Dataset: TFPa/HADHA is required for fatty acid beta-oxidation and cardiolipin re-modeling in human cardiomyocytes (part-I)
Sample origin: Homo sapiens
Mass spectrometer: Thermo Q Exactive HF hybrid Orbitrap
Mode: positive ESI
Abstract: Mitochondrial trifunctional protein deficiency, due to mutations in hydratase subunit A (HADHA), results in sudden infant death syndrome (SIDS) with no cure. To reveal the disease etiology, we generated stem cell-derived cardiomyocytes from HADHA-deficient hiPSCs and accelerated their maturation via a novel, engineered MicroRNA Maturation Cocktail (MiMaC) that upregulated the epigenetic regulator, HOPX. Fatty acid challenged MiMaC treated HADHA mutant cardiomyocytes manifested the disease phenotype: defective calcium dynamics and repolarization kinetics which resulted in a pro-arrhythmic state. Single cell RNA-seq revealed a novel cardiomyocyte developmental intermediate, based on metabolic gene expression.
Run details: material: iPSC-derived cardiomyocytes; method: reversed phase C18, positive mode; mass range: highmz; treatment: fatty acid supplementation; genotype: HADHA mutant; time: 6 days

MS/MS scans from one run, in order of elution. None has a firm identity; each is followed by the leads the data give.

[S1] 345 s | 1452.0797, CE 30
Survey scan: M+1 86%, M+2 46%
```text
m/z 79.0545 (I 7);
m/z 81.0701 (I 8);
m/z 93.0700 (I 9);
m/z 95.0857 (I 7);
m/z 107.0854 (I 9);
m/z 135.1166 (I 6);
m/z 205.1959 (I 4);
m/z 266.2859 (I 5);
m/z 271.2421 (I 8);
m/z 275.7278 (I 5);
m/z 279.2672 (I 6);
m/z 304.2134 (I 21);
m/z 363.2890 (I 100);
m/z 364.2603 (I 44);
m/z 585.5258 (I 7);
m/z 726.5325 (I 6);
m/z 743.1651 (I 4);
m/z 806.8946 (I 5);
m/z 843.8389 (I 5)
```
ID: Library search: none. Formula: undetermined. Low-mass fragments fit 135.1166 C10H15+, 107.0854 C8H11+, 95.0857 C7H11+, 93.0700 C7H9+, 81.0701 C6H9+, 79.0545 C6H7+.

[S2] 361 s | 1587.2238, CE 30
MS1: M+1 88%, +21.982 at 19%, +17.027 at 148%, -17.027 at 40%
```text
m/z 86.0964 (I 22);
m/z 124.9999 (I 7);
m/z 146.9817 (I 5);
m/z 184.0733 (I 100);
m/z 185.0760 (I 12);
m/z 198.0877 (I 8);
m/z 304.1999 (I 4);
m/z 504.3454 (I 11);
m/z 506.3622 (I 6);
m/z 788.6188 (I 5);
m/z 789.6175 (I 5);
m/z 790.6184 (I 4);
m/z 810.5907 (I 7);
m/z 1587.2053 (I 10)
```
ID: Reads as multiply charged ion. This ion alone may not settle the call. Estimated probability 0.90.

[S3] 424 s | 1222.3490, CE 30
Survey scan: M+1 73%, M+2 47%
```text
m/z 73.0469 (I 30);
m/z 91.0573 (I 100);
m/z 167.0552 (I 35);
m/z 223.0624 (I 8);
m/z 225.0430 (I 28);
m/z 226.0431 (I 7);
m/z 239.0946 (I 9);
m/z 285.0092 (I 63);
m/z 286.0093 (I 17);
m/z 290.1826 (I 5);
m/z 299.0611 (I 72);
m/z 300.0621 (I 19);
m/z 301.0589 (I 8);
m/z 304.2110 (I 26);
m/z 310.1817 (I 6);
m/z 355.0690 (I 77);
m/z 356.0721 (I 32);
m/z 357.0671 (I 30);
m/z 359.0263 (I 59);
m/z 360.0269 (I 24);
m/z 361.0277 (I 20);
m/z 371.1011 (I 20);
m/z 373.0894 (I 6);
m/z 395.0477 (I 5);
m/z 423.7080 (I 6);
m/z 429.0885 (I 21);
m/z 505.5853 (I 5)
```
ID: Reads as siloxane background ion. Estimated probability 0.95.

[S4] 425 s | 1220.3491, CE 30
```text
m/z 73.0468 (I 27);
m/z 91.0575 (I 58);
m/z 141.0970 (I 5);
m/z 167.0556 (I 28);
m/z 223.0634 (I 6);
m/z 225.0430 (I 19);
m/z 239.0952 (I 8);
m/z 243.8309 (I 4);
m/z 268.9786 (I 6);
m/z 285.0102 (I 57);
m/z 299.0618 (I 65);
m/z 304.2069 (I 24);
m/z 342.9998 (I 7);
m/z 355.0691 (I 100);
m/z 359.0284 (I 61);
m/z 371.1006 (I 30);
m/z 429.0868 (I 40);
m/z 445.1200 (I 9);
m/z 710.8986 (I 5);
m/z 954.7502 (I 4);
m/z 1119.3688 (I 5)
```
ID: Reads as siloxane background ion. Estimated probability 0.95.

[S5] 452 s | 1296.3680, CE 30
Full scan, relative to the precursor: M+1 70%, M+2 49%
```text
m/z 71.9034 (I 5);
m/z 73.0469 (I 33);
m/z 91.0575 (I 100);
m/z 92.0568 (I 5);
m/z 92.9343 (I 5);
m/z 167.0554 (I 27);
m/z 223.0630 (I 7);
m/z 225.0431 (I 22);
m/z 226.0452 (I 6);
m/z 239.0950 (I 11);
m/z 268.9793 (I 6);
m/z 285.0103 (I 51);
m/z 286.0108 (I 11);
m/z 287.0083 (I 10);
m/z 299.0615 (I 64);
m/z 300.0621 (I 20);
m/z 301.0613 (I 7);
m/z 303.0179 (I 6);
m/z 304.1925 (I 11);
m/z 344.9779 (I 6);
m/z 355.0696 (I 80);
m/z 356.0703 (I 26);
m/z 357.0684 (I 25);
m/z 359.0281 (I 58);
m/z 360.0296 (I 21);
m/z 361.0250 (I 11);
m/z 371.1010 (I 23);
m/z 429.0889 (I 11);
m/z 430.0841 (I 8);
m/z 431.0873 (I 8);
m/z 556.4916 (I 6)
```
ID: Reads as siloxane background ion. Estimated probability 0.95.

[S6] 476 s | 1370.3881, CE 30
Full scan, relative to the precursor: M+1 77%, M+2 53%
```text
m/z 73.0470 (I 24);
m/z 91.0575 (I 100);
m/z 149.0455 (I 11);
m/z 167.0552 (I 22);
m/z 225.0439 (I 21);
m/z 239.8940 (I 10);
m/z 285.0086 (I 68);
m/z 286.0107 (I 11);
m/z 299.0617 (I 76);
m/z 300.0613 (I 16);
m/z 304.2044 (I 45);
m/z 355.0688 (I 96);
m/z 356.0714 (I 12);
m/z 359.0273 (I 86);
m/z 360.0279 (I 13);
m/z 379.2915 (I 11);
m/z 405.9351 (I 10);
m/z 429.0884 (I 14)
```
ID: Reads as siloxane background ion. Estimated probability 0.95.

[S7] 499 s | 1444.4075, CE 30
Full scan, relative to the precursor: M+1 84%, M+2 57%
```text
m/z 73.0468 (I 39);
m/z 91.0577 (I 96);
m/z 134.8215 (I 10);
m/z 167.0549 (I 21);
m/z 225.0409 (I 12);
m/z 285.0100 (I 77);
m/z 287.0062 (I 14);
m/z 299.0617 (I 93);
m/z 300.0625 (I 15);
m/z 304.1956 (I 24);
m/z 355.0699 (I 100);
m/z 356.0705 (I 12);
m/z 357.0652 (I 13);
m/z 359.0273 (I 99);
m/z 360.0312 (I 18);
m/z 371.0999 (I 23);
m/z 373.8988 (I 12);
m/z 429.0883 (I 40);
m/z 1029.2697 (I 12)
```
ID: Reads as siloxane background ion. Estimated probability 0.95.

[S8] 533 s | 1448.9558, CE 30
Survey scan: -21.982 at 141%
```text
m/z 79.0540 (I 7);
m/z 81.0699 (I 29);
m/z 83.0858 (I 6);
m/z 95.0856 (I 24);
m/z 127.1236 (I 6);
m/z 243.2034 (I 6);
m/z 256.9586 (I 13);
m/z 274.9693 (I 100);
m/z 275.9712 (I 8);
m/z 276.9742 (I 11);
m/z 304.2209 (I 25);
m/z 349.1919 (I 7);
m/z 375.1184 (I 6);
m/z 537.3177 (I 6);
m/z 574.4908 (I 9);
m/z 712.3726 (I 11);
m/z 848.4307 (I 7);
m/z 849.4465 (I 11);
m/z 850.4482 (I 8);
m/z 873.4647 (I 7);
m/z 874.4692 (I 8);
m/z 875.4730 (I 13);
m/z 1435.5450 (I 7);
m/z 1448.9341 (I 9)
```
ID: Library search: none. Formula: undetermined. Low-mass fragments fit 127.1236 C7H15N2+, 95.0856 C7H11+, 83.0858 C6H11+, 81.0699 C6H9+, 79.0540 C6H7+.

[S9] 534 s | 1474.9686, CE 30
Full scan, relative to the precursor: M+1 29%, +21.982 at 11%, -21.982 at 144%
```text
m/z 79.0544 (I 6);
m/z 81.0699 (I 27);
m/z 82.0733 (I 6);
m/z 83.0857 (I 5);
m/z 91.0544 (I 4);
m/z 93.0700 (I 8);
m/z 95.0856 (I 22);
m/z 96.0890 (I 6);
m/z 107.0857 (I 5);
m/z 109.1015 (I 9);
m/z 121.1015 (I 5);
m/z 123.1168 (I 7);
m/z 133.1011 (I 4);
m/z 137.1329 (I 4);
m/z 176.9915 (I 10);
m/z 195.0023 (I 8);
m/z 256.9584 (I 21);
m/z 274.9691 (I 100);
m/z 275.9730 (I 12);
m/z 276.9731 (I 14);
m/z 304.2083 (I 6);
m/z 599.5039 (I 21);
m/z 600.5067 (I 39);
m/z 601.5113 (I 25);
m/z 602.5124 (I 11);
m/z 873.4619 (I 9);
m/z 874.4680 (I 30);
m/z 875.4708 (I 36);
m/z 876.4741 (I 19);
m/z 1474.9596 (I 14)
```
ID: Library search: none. Formula: undetermined. Low-mass fragments fit 123.1168 C9H15+, 109.1015 C8H13+, 95.0856 C7H11+, 93.0700 C7H9+, 83.0857 C6H11+, 81.0699 C6H9+, 79.0544 C6H7+.

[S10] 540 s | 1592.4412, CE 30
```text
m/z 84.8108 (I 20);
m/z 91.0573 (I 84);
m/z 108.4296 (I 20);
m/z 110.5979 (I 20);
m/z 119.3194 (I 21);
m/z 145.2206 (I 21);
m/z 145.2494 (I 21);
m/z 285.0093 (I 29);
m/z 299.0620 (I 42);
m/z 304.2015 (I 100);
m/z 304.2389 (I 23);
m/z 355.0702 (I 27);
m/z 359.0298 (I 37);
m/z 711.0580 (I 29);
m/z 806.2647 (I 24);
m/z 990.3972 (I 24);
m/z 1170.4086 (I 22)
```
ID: Reads as siloxane background ion. A better scan would help confirm this. Estimated probability 0.93.

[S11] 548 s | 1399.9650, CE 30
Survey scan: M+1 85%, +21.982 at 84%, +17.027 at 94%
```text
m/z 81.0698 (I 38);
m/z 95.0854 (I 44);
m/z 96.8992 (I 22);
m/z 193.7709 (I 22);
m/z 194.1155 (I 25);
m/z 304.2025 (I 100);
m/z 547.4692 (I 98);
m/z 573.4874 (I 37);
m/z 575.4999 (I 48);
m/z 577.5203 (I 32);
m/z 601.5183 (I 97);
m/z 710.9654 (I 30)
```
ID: A weak lead: CL 68:5, C77H140O17P2, [M+H]+. Some main peaks are unassigned, so the spectrum may be mixed.

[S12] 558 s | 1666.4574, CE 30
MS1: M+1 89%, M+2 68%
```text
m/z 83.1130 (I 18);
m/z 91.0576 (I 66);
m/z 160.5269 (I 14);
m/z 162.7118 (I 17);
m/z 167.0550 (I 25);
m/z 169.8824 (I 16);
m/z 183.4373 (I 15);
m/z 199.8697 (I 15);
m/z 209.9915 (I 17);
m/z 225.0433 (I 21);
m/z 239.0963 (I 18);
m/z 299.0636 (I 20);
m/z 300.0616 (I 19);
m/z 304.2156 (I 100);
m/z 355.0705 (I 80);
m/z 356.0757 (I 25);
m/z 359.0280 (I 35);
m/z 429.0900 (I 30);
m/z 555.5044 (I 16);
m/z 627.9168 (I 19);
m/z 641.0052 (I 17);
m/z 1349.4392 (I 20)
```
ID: Reads as siloxane background ion. A better scan would help confirm this. Estimated probability 0.93.

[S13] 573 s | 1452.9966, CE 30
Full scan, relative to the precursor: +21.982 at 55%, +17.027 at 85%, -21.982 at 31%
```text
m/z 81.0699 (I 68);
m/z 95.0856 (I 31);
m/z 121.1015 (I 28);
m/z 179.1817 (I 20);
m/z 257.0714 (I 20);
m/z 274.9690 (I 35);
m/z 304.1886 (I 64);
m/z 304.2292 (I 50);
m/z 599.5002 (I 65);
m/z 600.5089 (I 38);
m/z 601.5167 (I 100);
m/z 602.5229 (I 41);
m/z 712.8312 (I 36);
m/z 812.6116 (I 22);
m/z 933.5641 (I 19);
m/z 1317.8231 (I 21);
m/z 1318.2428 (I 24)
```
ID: Best ion formula, uncertain: C81H145O17P2+. What was isolated is the M+1 isotope of that ion.

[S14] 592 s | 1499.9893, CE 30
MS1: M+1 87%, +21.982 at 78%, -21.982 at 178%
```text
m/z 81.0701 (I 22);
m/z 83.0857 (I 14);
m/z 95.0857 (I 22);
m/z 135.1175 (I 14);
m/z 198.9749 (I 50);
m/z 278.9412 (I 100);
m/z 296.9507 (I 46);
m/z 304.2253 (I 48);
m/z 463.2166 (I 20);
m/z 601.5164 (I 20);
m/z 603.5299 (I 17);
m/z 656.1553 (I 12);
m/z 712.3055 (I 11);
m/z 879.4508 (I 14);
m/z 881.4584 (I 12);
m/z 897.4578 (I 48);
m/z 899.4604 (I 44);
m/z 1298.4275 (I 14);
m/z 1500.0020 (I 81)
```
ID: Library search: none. Formula: undetermined. Low-mass fragments fit 135.1175 C10H15+, 95.0857 C7H11+, 83.0857 C6H11+, 81.0701 C6H9+.

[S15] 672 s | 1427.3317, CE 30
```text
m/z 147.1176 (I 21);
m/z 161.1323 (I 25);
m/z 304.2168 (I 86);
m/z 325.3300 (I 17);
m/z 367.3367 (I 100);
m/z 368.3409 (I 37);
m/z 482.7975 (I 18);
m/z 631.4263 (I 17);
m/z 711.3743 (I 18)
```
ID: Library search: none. Formula: undetermined. Low-mass fragments fit 161.1323 C12H17+, 147.1176 C11H15+.
